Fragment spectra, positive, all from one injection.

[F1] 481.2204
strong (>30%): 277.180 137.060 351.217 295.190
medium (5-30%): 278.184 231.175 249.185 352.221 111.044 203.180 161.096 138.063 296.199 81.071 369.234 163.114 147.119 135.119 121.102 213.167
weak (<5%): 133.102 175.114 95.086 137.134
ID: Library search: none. Formula: undetermined. By mass alone: 121.102 C9H13+, 81.071 C6H9+. RT = 3.6 min

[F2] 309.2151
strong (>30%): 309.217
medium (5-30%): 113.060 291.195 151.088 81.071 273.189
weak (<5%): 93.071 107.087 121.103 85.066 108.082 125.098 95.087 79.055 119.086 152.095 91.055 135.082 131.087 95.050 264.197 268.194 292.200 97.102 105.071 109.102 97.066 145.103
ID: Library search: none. Formula: undetermined. By mass alone: 109.102 C8H13+, 108.082 C7H10N+, 107.087 C8H11+, 105.071 C8H9+, 97.102 C7H13+, 97.066 C6H9O+, 95.050 C6H7O+, 93.071 C7H9+, 91.055 C7H7+, 85.066 C5H9O+, 81.071 C6H9+, 79.055 C6H7+. RT = 3.5 min

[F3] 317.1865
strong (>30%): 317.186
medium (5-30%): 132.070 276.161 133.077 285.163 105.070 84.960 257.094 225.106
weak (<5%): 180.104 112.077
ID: Ion formula probably C18H25N2O3+. A better scan would help confirm this. RT = 3.5 min

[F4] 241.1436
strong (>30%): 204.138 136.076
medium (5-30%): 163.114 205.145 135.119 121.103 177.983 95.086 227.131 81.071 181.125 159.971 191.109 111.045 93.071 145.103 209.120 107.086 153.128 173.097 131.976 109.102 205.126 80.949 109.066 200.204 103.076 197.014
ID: The ion is C13H21O4+. A better scan would help confirm this. Some main peaks are unassigned, so the spectrum may be mixed. RT = 3.5 min

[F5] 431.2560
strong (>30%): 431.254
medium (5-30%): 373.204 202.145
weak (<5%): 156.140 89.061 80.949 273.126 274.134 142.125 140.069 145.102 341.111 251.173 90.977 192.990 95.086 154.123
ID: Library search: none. Formula: undetermined. By mass alone: 95.086 C7H11+, 89.061 C4H9O2+. RT = 3.6 min

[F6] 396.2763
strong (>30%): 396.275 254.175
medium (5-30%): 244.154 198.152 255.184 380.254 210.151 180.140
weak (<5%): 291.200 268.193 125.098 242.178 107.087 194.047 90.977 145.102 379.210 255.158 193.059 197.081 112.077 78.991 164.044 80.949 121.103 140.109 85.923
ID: Ion formula probably C22H38NO5+. A better scan would help confirm this. RT = 3.5 min.
Assigned peaks: 396.275: C22H38NO5+ (precursor) | 380.254: C22H36O5+• | 291.200: C21H25N+• | 255.158: C14H23O4+ | 254.175: C14H24NO3+ | 244.154: C12H22NO4+ | 197.081: C10H13O4+ | 145.102: C11H13+ | 112.077: C6H10NO+ | 107.087: C8H11+

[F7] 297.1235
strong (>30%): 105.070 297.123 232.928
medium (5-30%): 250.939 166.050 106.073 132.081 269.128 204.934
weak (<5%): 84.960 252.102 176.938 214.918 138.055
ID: Ion formula probably C17H17N2O3+. RT = 3.4 min.
Candidates, with the chance of each: CCc1cc(=O)oc2nc(CCc3ccccc3)[nH]c(=O)c12 as [M+H]+ 0.05 | COc1cc2c(cc1O)N=CC1CC3C=CC=CC3N1C2=O as [M+H]+ 0.04 | O=C(O)C1=CC(=CC=NCCc2ccccc2)CC(C(=O)O)N1 as [M+H-H2O]+ 0.04 | none of these 0.87
Assigned peaks: 297.123: C17H17N2O3+ (precursor) | 269.128: C16H17N2O2+ | 252.102: C16H14NO2+ | 166.050: C8H8NO3+ | 138.055: C7H8NO2+ | 132.081: C9H10N+ | 105.070: C8H9+

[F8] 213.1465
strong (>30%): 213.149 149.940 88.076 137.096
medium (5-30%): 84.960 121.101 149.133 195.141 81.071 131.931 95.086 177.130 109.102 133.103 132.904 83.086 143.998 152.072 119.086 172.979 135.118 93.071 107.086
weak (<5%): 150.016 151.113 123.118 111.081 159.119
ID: Ion formula probably C12H21O3+. RT = 3.4 min

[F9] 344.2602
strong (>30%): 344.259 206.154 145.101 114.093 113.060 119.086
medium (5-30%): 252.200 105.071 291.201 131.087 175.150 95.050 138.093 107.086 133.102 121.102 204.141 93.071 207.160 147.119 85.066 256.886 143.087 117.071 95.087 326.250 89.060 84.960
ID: Ion formula probably C22H34NO2+. RT = 3.5 min.
Assigned peaks: 344.259: C22H34NO2+ (precursor) | 326.250: C22H32NO+ | 206.154: C13H20NO+ | 145.101: C11H13+ | 133.102: C10H13+ | 121.102: C9H13+ | 119.086: C9H11+ | 117.071: C9H9+ | 113.060: C6H9O2+ | 107.086: C8H11+ | 105.071: C8H9+ | 95.087: C7H11+ | 95.050: C6H7O+ | 93.071: C7H9+ | 85.066: C5H9O+

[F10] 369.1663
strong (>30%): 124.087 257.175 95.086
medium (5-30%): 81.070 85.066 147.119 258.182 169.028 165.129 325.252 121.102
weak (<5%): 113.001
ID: Ion formula probably C20H26NaO5+. This ion alone may not settle the call. RT = 3.5 min

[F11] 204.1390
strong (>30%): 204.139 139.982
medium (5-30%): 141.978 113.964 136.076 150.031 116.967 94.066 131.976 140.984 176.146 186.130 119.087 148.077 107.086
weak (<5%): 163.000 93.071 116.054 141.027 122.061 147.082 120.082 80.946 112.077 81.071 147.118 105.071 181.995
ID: Ion formula probably C13H18NO+. The call may need more than this one scan. RT = 3.5 min

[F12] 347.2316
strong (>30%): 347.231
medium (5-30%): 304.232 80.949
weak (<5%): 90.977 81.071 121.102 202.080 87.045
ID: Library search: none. Formula: undetermined. By mass alone: 121.102 C9H13+, 87.045 C4H7O2+, 81.071 C6H9+. RT = 3.5 min

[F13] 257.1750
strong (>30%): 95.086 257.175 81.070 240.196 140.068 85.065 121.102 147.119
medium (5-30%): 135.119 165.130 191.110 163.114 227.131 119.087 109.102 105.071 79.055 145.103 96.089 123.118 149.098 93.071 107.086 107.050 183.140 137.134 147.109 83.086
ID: Ion formula probably C14H25O4+. This ion alone may not settle the call. RT = 3.5 min.
Assigned peaks: 257.175: C14H25O4+ (precursor) | 121.102: C9H13+ | 119.087: C9H11+ | 109.102: C8H13+ | 107.086: C8H11+ | 107.050: C7H7O+ | 105.071: C8H9+ | 95.086: C7H11+ | 93.071: C7H9+ | 85.065: C5H9O+ | 83.086: C6H11+ | 81.070: C6H9+ | 79.055: C6H7+

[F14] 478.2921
strong (>30%): 478.292 110.071
medium (5-30%): 432.286 156.077 85.029 121.066 81.071 105.071
weak (<5%): 136.063 433.292 288.131 79.055 434.301 248.168 93.071 95.061 95.086 133.067 151.077 109.102 133.088 133.102 112.088 145.051 165.094
ID: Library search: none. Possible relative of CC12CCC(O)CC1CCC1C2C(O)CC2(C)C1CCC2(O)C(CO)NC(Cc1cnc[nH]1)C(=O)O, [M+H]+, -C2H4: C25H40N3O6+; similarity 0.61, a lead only. Formula: undetermined. Neutral losses: CH2O2 to 432.286. By mass alone: 133.102 C10H13+, 109.102 C8H13+, 95.086 C7H11+, 95.061 C5H7N2+, 93.071 C7H9+, 85.029 C4H5O2+, 81.071 C6H9+, 79.055 C6H7+. RT = 3.6 min

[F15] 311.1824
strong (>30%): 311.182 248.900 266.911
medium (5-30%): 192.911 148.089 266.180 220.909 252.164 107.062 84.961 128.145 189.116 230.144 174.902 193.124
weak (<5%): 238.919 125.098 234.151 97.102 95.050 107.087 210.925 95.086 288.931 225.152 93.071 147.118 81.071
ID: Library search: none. Formula: undetermined. By mass alone: 147.118 C11H15+, 107.087 C8H11+, 97.102 C7H13+, 95.086 C7H11+, 95.050 C6H7O+, 93.071 C7H9+. RT = 3.5 min

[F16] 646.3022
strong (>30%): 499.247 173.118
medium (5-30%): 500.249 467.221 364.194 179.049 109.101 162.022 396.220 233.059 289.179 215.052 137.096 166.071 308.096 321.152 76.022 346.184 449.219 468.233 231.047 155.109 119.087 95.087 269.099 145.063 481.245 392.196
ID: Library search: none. Tentative formulas, best first: C32H49NNaO9S+, score 0.10. By mass alone: 137.096 C9H13O+, 109.101 C8H13+, 95.087 C7H11+. RT = 3.6 min

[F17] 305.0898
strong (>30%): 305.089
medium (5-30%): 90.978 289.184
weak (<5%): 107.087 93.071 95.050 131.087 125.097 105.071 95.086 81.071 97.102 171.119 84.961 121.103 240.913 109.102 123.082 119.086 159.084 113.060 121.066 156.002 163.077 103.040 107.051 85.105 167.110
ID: Ion formula probably C16H14N2NaO3+. A better scan would help confirm this. RT = 3.6 min

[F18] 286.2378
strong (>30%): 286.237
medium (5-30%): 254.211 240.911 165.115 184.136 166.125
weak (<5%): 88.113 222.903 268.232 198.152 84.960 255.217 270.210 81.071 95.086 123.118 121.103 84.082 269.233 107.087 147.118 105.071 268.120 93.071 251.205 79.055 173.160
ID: Ion formula probably C16H32NO3+. Possibly formed in the source. RT = 3.4 min

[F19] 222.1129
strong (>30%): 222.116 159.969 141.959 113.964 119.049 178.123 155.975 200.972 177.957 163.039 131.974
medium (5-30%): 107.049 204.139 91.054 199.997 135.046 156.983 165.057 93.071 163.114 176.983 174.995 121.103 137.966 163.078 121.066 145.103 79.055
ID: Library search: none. Formula: undetermined. Neutral losses: CO2 to 178.123, C3H9N to 163.039, C5H7NO3 to 93.071. By mass alone: 93.071 C7H9+, 91.054 C7H7+, 79.055 C6H7+. RT = 3.5 min

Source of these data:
Organism or sample type: Zea mays
MS platform: Q-Exactive
Preparation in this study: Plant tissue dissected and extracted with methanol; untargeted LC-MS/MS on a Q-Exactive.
Extract: methanol
Treatment: untreated control
Material: corn plant tissue
Study: Corn-Bacillus Interaction V
